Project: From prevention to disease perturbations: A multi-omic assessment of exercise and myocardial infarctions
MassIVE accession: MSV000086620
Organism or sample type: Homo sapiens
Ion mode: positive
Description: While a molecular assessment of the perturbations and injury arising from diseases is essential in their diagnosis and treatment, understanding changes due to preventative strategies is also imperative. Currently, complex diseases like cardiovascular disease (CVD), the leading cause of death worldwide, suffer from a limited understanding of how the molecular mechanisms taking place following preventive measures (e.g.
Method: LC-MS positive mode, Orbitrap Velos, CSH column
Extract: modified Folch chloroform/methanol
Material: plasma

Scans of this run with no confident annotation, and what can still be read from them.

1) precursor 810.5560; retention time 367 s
117.0908 | 46 "C6H13O2+"; 121.0647 | 186 "C8H9O+"; 131.0703 | 104 "C6H11O3+"; 133.0859 | 999 "C6H13O3+"; 135.0802 | 46 "C9H11O+"; 147.0805 | 182 "C10H11O+"; 149.0960 | 105 "C10H13O+"; 163.1118 | 71 "C11H15O+"; 165.0910 | 165 "C10H13O2+"; 167.1068 | 26; 175.0962 | 62 "C8H15O4+"; 177.1120 | 192 "C8H17O4+"; 191.1068 | 63 "C12H15O2+"; 193.1222 | 52 "C12H17O2+"; 209.1171 | 57 "C12H17O3+"; 211.1329 | 24; 247.2057 | 806 "C17H27O+"; 261.2213 | 23; 273.2212 | 99 "C19H29O+"; 289.2523 | 55 "C20H33O+"; 291.2318 | 849 "C19H31O2+"; 317.2484 | 23
[M+NH4]+ of C41H76O14; a weak lead is CCCCCCCCCc1ccc(OCCOCCOCCOCCOCCOCCOCCOCCOCCOCCOCCOCCOCCO)cc1 or something close to it. Class: Phenol ethers.
Candidates for C41H76O14 [M+NH4]+, with the chance of each: CCCCCCCCCc1ccc(OCCOCCOCCOCCOCCOCCOCCOCCOCCOCCOCCOCCOCCO)cc1: 0.38 | CCC(C)CCC(CC)c1ccc(OCCOCCOCCOCCOCCOCCOCCOCCOCCOCCOCCOCCOCCO)cc1: 0.06 | CCCCCCC(C)(C)c1ccc(OCCOCCOCCOCCOCCOCCOCCOCCOCCOCCOCCOCCOCCO)cc1: 0.05 | CCCCCC(C)(CC)c1ccc(OCCOCCOCCOCCOCCOCCOCCOCCOCCOCCOCCOCCOCCO)cc1: 0.04 | other: 0.47

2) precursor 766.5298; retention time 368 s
117.0910 | 34; 121.0647 | 201 "C8H9O+"; 131.0704 | 89 "C6H11O3+"; 133.0859 | 999 "C6H13O3+"; 135.0805 | 39; 147.0805 | 185 "C10H11O+"; 149.0961 | 108 "C10H13O+"; 163.1119 | 69 "C11H15O+"; 165.0911 | 173 "C10H13O2+"; 167.1067 | 27; 175.0965 | 56 "C8H15O4+"; 177.1121 | 208 "C8H17O4+"; 191.1067 | 61 "C12H15O2+"; 193.1225 | 47 "C12H17O2+"; 209.1172 | 56 "C12H17O3+"; 211.1331 | 29; 247.2058 | 767 "C17H27O+"; 261.2214 | 26; 273.2214 | 93 "C19H29O+"; 289.2527 | 54 "C20H33O+"; 291.2319 | 879 "C19H31O2+"; 335.2581 | 32
[M+NH4]+ of C39H72O13; a weak lead is CCCCCCCCCc1ccc(OCCOCCOCCOCCOCCOCCOCCOCCOCCOCCOCCOCCO)cc1 or something close to it. Class: Phenol ethers.
Candidates for C39H72O13 [M+NH4]+, with the chance of each: CCCCCCCCCc1ccc(OCCOCCOCCOCCOCCOCCOCCOCCOCCOCCOCCOCCO)cc1: 0.36 | CCC(C)CCC(CC)c1ccc(OCCOCCOCCOCCOCCOCCOCCOCCOCCOCCOCCOCCO)cc1: 0.04 | CCCCCCC(C)(C)c1ccc(OCCOCCOCCOCCOCCOCCOCCOCCOCCOCCOCCOCCO)cc1: 0.03 | other: 0.57

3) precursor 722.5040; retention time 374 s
117.0907 | 25; 121.0646 | 182 "C8H9O+"; 131.0702 | 92 "C6H11O3+"; 133.0858 | 999 "C6H13O3+"; 135.0801 | 33; 147.0804 | 156 "C10H11O+"; 149.0960 | 91 "C10H13O+"; 163.1117 | 53 "C11H15O+"; 165.0909 | 200 "C10H13O2+"; 175.0964 | 51 "C8H15O4+"; 177.1120 | 230 "C8H17O4+"; 191.1065 | 60 "C12H15O2+"; 193.1220 | 46 "C12H17O2+"; 209.1171 | 78 "C12H17O3+"; 211.1329 | 30; 221.1390 | 27; 247.2055 | 690 "C17H27O+"; 273.2211 | 100 "C19H29O+"; 289.2524 | 39; 291.2317 | 876 "C19H31O2+"; 317.2467 | 27; 335.2576 | 34
[M+NH4]+ of C37H68O12; a weak lead is CCCCCCCCCc1ccc(OCCOCCOCCOCCOCCOCCOCCOCCOCCOCCOCCO)cc1 or something close to it.
Candidates for C37H68O12 [M+NH4]+, with the chance of each: CCCCCCCCCc1ccc(OCCOCCOCCOCCOCCOCCOCCOCCOCCOCCOCCO)cc1: 0.39 | CCCCCCC(C)(C)c1ccc(OCCOCCOCCOCCOCCOCCOCCOCCOCCOCCOCCO)cc1: 0.05 | CCC(C)CCC(CC)c1ccc(OCCOCCOCCOCCOCCOCCOCCOCCOCCOCCOCCO)cc1: 0.05 | CCCCCC(C)(CC)c1ccc(OCCOCCOCCOCCOCCOCCOCCOCCOCCOCCOCCO)cc1: 0.04 | other: 0.47

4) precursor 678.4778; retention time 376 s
121.0648 | 204 "C8H9O+"; 131.0704 | 81 "C6H11O3+"; 133.0859 | 999 "C6H13O3+"; 134.0892 | 40; 135.0804 | 32; 147.0806 | 159 "C10H11O+"; 149.0962 | 90 "C10H13O+"; 163.1119 | 60 "C11H15O+"; 165.0912 | 246 "C10H13O2+"; 175.0967 | 48 "C8H15O4+"; 177.1122 | 259 "C8H17O4+"; 191.1068 | 61 "C12H15O2+"; 193.1225 | 46 "C12H17O2+"; 209.1174 | 100 "C12H17O3+"; 221.1390 | 39; 247.2059 | 659 "C17H27O+"; 248.2091 | 70; 273.2215 | 88 "C19H29O+"; 289.2527 | 39; 291.2320 | 928 "C19H31O2+"; 292.2353 | 117; 335.2582 | 50 "C21H35O3+"
[M+NH4]+ of C35H64O11; a weak lead is CCCCCCCCCc1ccc(OCCOCCOCCOCCOCCOCCOCCOCCOCCOCCO)cc1 or something close to it. Class: Phenol ethers.
Candidates for C35H64O11 [M+NH4]+, with the chance of each: CCCCCCCCCc1ccc(OCCOCCOCCOCCOCCOCCOCCOCCOCCOCCO)cc1: 0.34 | CC(C)CC(C)CC(C)c1ccc(OCCOCCOCCOCCOCCOCCOCCOCCOCCOCCO)cc1: 0.06 | CCC(C)CCC(CC)c1ccc(OCCOCCOCCOCCOCCOCCOCCOCCOCCOCCO)cc1: 0.06 | CCCCCCC(C)(C)c1ccc(OCCOCCOCCOCCOCCOCCOCCOCCOCCOCCO)cc1: 0.04 | CC(C)CCCCCCc1ccc(OCCOCCOCCOCCOCCOCCOCCOCCOCCOCCO)cc1: 0.03 | other: 0.47

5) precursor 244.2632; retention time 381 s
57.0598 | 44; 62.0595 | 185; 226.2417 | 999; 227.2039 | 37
Tentative composition C15H34NO+. Much of the strong signal is not assigned to this ion.

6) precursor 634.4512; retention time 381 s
121.0647 | 222 "C8H9O+"; 131.0704 | 65 "C6H11O3+"; 133.0859 | 999 "C6H13O3+"; 134.0891 | 36; 147.0805 | 147 "C10H11O+"; 149.0961 | 77 "C10H13O+"; 163.1119 | 50 "C11H15O+"; 165.0911 | 297 "C10H13O2+"; 175.0966 | 35; 177.1121 | 261 "C8H17O4+"; 191.1067 | 56 "C12H15O2+"; 193.1223 | 43 "C12H17O2+"; 209.1172 | 118 "C12H17O3+"; 211.1328 | 30; 221.1390 | 40 "C10H21O5+"; 247.2057 | 594 "C17H27O+"; 248.2090 | 60; 273.2213 | 78 "C19H29O+"; 289.2527 | 36; 291.2319 | 912 "C19H31O2+"; 292.2351 | 112; 335.2580 | 52 "C21H35O3+"
Tentatively Nonoxynol-9, CCCCCCCCCc1ccc(OCCOCCOCCOCCOCCOCCOCCOCCOCCO)cc1 (C33H60O10, [M+NH4]+).
Candidates for C33H60O10 [M+NH4]+, with the chance of each: Nonoxynol-9, CCCCCCCCCc1ccc(OCCOCCOCCOCCOCCOCCOCCOCCOCCO)cc1: 0.53 | CCC(C)CCC(CC)c1ccc(OCCOCCOCCOCCOCCOCCOCCOCCOCCO)cc1: 0.07 | CCC(C)CC(C)(CC)c1ccc(OCCOCCOCCOCCOCCOCCOCCOCCOCCO)cc1: 0.06 | CCCCCCC(C)(C)c1ccc(OCCOCCOCCOCCOCCOCCOCCOCCOCCO)cc1: 0.05 | other: 0.29

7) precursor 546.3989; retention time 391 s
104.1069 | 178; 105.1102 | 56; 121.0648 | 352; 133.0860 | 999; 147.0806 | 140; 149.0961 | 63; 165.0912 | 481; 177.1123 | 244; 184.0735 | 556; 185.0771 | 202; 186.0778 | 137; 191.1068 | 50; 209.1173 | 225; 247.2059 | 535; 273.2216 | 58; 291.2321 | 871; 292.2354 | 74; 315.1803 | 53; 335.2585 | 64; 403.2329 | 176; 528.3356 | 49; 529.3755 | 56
Small ions: 165.0912 C10H13O2+, 149.0961 C10H13O+, 133.0860 C6H13O3+, 121.0648 C8H9O+, 104.1069 C5H14NO+. Commonly read as 133.0860 (polyethylene glycol unit), 104.1069 (choline), though other structures fit.

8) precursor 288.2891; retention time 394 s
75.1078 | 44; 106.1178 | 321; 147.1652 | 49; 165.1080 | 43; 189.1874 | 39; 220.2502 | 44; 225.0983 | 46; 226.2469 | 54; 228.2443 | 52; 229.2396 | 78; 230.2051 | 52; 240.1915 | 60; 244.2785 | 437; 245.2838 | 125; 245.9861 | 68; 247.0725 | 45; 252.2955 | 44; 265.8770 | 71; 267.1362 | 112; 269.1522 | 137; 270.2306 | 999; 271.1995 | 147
Tentative composition C17H38NO2+.

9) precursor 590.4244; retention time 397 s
104.1068 | 86; 121.0647 | 297 "C8H9O+"; 131.0702 | 50 "C6H11O3+"; 133.0859 | 999; 135.0805 | 38; 147.0805 | 152 "C10H11O+"; 149.0961 | 77 "C10H13O+"; 163.1120 | 55 "C11H15O+"; 165.0910 | 377 "C10H13O2+"; 177.1121 | 248; 184.0732 | 58; 191.1064 | 55 "C12H15O2+"; 193.1222 | 34; 209.1172 | 147 "C12H17O3+"; 221.1389 | 31; 247.2057 | 547 "C17H27O+"; 273.2212 | 72 "C19H29O+"; 291.2319 | 907 "C19H31O2+"; 335.2580 | 61; 447.2589 | 65 "C22H39O9+"; 531.2478 | 168; 573.4005 | 34
[M+NH4]+ of C31H56O9; a weak lead is CCCCCCCCCc1ccc(OCCOCCOCCOCCOCCOCCOCCOCCO)cc1 or something close to it. Class: Phenol ethers.
Candidates for C31H56O9 [M+NH4]+, with the chance of each: CCCCCCCCCc1ccc(OCCOCCOCCOCCOCCOCCOCCOCCO)cc1: 0.40 | CCCCCCC(C)(C)c1ccc(OCCOCCOCCOCCOCCOCCOCCOCCO)cc1: 0.08 | CCCCC(CCCC)c1ccc(OCCOCCOCCOCCOCCOCCOCCOCCO)cc1: 0.04 | CCC(C)CCC(CC)c1ccc(OCCOCCOCCOCCOCCOCCOCCOCCO)cc1: 0.04 | other: 0.44

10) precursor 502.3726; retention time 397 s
93.0697 | 49 "C7H9+"; 119.0855 | 56 "C9H11+"; 121.0648 | 539 "C8H9O+"; 133.0860 | 999; 147.0806 | 156 "C10H11O+"; 149.0962 | 60 "C10H13O+"; 163.1120 | 43 "C11H15O+"; 165.0911 | 748 "C10H13O2+"; 177.1122 | 259; 203.1797 | 88 "C15H23+"; 209.1173 | 314 "C12H17O3+"; 247.2059 | 511 "C17H27O+"; 271.1540 | 94 "C14H23O5+"; 291.2321 | 886; 292.2352 | 58; 315.1802 | 82 "C16H27O6+"; 335.2583 | 50; 359.2066 | 505 "C18H31O7+"; 361.2738 | 459; 362.2774 | 60; 443.2558 | 88; 485.3477 | 84 "C27H49O7+ (NH3 lost)"
[M+NH4]+ of C27H48O7; a weak lead is CCCCCCCCCc1ccc(OCCOCCOCCOCCOCCOCCO)cc1 or something close to it. Class: Benzene and substituted derivatives.
Candidates for C27H48O7 [M+NH4]+, with the chance of each: CCCCCCCCCc1ccc(OCCOCCOCCOCCOCCOCCO)cc1: 0.37 | CCCCCCC(C)(C)c1ccc(OCCOCCOCCOCCOCCOCCO)cc1: 0.29 | CCC(C)CCC(CC)c1ccc(OCCOCCOCCOCCOCCOCCO)cc1: 0.04 | other: 0.30

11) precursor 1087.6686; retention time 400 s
104.1067 | 541 "C5H14NO+"; 124.9996 | 41 "C2H6O4P+"; 184.0733 | 999 "C5H15NO4P+"; 258.1101 | 31; 483.2474 | 15; 484.2516 | 21; 507.2476 | 15; 508.2516 | 22; 509.2552 | 12; 526.3293 | 151; 544.3394 | 644; 558.3540 | 11
Tentative composition C56H101N2O14P2+.

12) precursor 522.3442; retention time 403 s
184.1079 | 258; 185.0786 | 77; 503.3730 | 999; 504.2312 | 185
Tentative composition C26H51NO7P+. What was isolated is the M+2 isotope of that ion.

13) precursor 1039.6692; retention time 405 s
104.1068 | 550 "C5H14NO+"; 105.1101 | 24; 124.9999 | 37; 184.0734 | 999 "C5H15NO4P+"; 185.0770 | 47; 258.1104 | 36; 337.2744 | 27; 502.3301 | 177; 503.3335 | 46; 520.3405 | 770; 521.3432 | 208; 522.3453 | 27; 534.3569 | 11
Tentative composition C52H101N2O14P2+. Class: Glycerophospholipids.

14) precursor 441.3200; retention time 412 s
91.0536 | 12; 93.0696 | 44 "C7H9+"; 119.0490 | 21; 119.0854 | 18; 121.0646 | 999 "C8H9O+"; 133.0858 | 740; 135.0804 | 33; 139.0758 | 13; 147.0804 | 201 "C10H11O+"; 149.0960 | 75 "C10H13O+"; 163.1120 | 42 "C11H15O+"; 165.0910 | 791 "C10H13O2+"; 177.1122 | 97; 191.1069 | 13; 209.1172 | 223 "C12H17O3+"; 227.1275 | 58 "C12H19O4+"; 247.2055 | 502 "C17H27O+"; 254.2484 | 14; 271.1533 | 50 "C14H23O5+"; 287.2371 | 13; 291.2318 | 391 "C19H31O2+"; 315.1800 | 219 "C16H27O6+"
[M+H]+ of C25H44O6; a weak lead is CCCCCCCCCc1ccc(OCCOCCOCCOCCOCCO)cc1 or something close to it. Class: Phenol ethers.
Candidates for C25H44O6 [M+H]+, with the chance of each: CCCCCCCCCc1ccc(OCCOCCOCCOCCOCCO)cc1: 0.21 | CCCCCCC(C)(C)c1ccc(OCCOCCOCCOCCOCCO)cc1: 0.09 | CCC(C)CCC(CC)c1ccc(OCCOCCOCCOCCOCCO)cc1: 0.04 | other: 0.66

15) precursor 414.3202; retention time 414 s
93.0693 | 24; 121.0646 | 565 "C8H9O+"; 133.0858 | 306; 147.0804 | 55 "C10H11O+"; 149.0967 | 14; 163.1112 | 10; 165.0909 | 594 "C10H13O2+"; 177.1123 | 67; 183.1013 | 63 "C10H15O3+"; 209.1169 | 187 "C12H17O3+"; 226.2534 | 25; 227.1273 | 51 "C12H19O4+"; 244.2625 | 11; 247.2054 | 83; 271.1536 | 999 "C14H23O5+"; 291.2316 | 119; 301.1402 | 16; 397.2916 | 20
C23H44NO5+; most likely C23H40O5 as [M+NH4]+. No structure assigned.
Candidates for C23H40O5 [M+NH4]+, with the chance of each: CCCCCCC(C)(C)c1ccc(OCCOCCOCCOCCO)cc1: 0.30 | other: 0.70

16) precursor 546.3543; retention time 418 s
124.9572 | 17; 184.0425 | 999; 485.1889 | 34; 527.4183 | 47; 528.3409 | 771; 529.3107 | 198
Tentative composition C28H53NO7P+. A better scan would help confirm this.

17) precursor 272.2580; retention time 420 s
90.0547 | 34 "C3H8NO2+"; 244.2635 | 617 "C15H34NO+ (CO lost)"; 254.2480 | 252 "C16H32NO+ (H2O lost)"; 272.2586 | 999 "C16H34NO2+ precursor"
C16H34NO2+; most likely C16H33NO2 as [M+H]+. No structure assigned.

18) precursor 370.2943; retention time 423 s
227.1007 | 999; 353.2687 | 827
Tentative composition C21H40NO4+. Much of the strong signal is not assigned to this ion.

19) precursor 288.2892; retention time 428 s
70.1012 | 32; 88.0599 | 160; 106.0858 | 999 "C4H12NO2+"; 270.3135 | 80
Composition C17H38NO2+; not identified further.
Candidates for C17H34O2 [M+NH4]+, with the chance of each: Methyl hexadecanoate, CCCCCCCCCCCCCCCC(=O)OC: 0.30 | FA 17:0, CCCCCCCCCCCCCCCCC(=O)O: 0.13 | other: 0.57

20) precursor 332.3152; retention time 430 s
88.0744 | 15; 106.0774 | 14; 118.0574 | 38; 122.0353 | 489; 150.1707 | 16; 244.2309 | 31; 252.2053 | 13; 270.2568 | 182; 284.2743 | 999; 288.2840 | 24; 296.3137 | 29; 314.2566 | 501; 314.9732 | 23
Tentative composition C19H42NO3+. A better scan would help confirm this.

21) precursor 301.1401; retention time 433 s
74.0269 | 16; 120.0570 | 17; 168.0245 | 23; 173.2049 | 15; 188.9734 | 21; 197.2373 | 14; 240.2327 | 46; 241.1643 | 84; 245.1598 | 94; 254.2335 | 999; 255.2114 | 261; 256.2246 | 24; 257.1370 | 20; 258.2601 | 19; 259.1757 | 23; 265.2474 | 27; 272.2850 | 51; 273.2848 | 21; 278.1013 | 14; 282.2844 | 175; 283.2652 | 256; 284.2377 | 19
Tentative composition C16H22NaO4+. A better scan would help confirm this.

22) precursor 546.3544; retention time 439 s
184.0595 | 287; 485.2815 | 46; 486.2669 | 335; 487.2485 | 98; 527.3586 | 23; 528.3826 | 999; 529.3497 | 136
Composition C28H53NO7P+; not identified further. A better scan would help confirm this. Much of the strong signal is not assigned to this ion.
